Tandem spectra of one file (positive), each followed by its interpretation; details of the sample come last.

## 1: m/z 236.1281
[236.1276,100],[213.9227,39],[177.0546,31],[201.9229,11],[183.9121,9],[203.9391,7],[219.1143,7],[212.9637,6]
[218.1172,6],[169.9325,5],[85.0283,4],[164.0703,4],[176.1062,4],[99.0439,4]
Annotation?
Low-mass fragments fit 85.0283 C4H5O2+. Elutes at 1.6 min.

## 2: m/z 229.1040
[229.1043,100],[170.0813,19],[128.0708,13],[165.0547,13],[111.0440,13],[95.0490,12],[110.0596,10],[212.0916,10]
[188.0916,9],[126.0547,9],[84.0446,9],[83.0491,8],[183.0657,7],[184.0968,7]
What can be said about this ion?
Unknown. Elutes at 1.7 min.

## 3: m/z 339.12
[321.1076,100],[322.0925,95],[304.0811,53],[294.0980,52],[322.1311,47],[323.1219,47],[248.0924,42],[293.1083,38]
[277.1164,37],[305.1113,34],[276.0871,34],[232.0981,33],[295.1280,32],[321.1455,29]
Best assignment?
Unassigned. Elutes at 1.7 min.

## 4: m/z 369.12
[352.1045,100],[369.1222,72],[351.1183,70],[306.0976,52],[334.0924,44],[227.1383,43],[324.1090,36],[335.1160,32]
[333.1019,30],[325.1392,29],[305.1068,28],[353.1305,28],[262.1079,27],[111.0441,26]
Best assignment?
Likely metal adduct ion. Estimated probability 0.52. Elutes at 1.8 min.

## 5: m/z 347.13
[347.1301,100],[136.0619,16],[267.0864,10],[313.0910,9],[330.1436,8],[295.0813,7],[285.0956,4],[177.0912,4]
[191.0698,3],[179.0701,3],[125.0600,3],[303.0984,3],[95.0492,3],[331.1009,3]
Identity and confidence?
Not annotated. Elutes at 1.6 min.

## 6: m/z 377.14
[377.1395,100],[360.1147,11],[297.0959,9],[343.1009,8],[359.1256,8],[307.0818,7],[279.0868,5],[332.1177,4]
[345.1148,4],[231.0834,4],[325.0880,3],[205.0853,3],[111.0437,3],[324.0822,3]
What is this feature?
Unassigned. Elutes at 1.6 min.

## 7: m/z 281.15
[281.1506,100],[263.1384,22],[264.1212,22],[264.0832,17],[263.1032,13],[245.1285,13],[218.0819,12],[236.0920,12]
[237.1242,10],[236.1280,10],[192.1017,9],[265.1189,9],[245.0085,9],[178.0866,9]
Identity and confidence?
Unassigned. Elutes at 1.8 min.

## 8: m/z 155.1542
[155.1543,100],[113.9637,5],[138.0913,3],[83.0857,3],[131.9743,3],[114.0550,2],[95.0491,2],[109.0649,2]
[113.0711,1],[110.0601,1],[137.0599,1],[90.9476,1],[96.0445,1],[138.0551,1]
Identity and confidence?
Low-mass fragments fit 83.0857 C6H11+. Elutes at 1.8 min.

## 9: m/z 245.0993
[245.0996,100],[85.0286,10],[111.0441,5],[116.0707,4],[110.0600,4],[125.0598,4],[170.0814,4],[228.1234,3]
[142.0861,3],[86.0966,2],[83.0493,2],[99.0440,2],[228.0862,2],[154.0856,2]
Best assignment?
Low-mass fragments fit 116.0707 C5H10NO2+, 86.0966 C5H12N+. Elutes at 1.7 min.

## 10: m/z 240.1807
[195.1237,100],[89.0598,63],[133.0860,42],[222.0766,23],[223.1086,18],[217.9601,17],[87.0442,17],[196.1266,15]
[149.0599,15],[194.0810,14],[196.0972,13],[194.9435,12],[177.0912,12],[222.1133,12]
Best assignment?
Unassigned. Elutes at 1.8 min.

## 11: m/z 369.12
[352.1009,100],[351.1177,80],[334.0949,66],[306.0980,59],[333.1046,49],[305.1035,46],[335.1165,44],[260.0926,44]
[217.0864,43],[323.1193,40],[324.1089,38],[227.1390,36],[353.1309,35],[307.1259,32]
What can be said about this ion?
Likely metal adduct ion. Estimated probability 0.52. Elutes at 1.7 min.

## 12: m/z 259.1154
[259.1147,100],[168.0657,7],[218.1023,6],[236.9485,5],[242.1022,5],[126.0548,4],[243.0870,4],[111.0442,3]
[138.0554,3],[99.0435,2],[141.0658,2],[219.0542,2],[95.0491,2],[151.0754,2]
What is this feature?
Unassigned. Elutes at 1.8 min.

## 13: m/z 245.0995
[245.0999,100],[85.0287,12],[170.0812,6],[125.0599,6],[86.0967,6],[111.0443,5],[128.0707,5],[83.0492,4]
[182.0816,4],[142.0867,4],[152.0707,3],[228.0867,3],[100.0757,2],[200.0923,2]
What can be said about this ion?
Low-mass fragments fit 86.0967 C5H12N+. Elutes at 1.8 min.

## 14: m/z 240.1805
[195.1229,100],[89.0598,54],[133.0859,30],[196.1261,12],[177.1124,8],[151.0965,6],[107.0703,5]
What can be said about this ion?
Low-mass fragments fit 107.0703 C4H11O3+. Elutes at 1.7 min.

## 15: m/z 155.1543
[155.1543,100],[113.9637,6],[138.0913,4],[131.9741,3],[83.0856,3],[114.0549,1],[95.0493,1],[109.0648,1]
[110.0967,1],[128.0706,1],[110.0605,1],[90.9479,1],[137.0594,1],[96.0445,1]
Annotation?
Low-mass fragments fit 110.0967 C7H12N+, 83.0856 C6H11+. Elutes at 1.7 min.

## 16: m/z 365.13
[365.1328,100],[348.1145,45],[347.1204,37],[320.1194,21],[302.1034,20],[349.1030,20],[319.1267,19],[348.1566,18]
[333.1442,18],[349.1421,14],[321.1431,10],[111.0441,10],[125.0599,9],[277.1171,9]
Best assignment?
Unknown. Elutes at 1.8 min.

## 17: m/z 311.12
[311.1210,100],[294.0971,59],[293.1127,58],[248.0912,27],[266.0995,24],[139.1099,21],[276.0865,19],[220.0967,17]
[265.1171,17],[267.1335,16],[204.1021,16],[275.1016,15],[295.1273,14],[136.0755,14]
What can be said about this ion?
Unknown. Elutes at 1.7 min.

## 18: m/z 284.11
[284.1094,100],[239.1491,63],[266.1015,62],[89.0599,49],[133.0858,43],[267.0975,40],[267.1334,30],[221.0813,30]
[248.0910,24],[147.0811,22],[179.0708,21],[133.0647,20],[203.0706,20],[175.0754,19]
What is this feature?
Low-mass fragments fit 89.0599 C4H9O2+. Elutes at 1.8 min.

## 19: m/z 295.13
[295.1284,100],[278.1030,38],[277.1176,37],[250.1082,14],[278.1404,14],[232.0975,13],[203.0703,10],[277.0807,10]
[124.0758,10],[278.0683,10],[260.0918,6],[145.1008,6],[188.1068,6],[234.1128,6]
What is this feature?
Likely calcium adduct ion: CaC11H24N2O3Na+. Estimated probability 0.60. Elutes at 1.6 min.

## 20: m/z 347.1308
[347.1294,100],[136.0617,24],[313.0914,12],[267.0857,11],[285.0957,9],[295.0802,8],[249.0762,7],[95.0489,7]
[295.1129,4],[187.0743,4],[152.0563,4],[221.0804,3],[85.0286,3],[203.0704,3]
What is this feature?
Low-mass fragments fit 85.0286 C4H5O2+. Elutes at 1.8 min.

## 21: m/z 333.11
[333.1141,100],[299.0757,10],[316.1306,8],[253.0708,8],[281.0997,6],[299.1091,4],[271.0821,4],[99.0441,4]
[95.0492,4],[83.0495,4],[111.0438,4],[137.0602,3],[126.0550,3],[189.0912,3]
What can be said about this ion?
Not annotated. Elutes at 1.6 min.

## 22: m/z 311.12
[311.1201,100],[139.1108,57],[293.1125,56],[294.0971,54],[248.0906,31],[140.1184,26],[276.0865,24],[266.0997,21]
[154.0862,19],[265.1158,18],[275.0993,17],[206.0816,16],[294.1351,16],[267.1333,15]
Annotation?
Likely metal adduct ion. Estimated probability 0.57. Elutes at 1.8 min.

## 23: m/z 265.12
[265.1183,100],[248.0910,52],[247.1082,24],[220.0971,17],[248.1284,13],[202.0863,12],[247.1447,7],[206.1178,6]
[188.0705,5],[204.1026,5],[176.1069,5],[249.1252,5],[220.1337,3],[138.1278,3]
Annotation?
Likely calcium adduct ion: CaC10H22N2O2Na+. Estimated probability 0.61. Elutes at 1.7 min.

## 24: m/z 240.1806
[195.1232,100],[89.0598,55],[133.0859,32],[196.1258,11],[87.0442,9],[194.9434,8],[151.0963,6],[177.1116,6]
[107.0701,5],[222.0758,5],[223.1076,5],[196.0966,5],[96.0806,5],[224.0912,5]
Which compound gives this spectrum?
Low-mass fragments fit 107.0701 C4H11O3+. Elutes at 1.6 min.

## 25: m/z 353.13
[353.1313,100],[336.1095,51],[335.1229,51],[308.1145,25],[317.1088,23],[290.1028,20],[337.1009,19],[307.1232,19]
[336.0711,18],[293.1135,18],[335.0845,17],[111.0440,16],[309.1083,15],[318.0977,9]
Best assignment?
No confident match or formula. Elutes at 1.7 min.

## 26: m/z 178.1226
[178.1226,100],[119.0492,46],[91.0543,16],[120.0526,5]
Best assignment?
Low-mass fragments fit 91.0543 C7H7+. Elutes at 1.8 min.

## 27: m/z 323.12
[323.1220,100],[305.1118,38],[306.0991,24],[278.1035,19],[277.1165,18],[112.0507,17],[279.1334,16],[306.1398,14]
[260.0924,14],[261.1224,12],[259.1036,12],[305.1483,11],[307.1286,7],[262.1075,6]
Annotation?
No confident match or formula. Elutes at 1.8 min.

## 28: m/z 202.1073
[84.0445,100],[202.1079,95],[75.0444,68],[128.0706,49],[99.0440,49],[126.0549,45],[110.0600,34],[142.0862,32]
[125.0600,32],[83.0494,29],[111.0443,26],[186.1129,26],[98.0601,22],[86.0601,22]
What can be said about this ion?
Low-mass fragments fit 86.0601 C4H8NO+, 84.0445 C4H6NO+, 75.0444 C3H7O2+. Elutes at 1.7 min.

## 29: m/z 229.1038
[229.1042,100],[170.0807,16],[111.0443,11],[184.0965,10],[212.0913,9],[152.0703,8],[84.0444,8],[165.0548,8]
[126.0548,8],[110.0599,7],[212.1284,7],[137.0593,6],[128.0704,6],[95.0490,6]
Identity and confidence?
No annotation. Elutes at 1.6 min.

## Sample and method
Source given for the study: environmental samples
MS platform: Q Exactive
Preparation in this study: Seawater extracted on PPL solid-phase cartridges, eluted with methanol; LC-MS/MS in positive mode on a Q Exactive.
Method: positive mode
Extract: PPL solid-phase extraction
Material: seawater dissolved organic matter
Dataset: Marine DOM Hawaii K-Bay Survey
